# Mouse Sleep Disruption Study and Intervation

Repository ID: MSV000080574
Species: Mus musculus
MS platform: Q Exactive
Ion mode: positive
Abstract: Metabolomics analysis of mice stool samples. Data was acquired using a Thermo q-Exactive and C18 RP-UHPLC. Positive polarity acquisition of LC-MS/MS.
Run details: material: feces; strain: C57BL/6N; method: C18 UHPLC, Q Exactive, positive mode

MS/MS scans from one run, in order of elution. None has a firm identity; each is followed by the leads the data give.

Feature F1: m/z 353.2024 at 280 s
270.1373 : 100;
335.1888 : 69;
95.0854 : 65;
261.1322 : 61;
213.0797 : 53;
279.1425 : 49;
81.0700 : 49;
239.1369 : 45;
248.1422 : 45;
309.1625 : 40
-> Fragments with one fitting formula: 95.0854 C7H11+, 81.0700 C6H9+. No formula scored well. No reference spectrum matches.

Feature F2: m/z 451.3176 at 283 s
204.1745 : 100 = C14H22N+;
267.2064 : 94 = C15H27N2O2+;
451.3163 : 79 = precursor;
353.2433 : 71 = C19H33N2O4+;
290.2109 : 69 = C18H28NO2+;
276.1948 : 44 = C17H26NO2+;
125.0960 : 24 = C8H13O+;
97.1011 : 22 = C7H13+;
268.2101 : 17;
84.0809 : 17 = C5H10N+
-> Ion C25H43N2O5+, likely [M+H]+ of C25H42N2O5; structure open.

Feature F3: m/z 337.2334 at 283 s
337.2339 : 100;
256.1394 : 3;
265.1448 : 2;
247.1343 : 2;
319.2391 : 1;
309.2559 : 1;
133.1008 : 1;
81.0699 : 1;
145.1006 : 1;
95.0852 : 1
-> Tentative composition C18H34NaO4+. This scan alone may not settle the call.
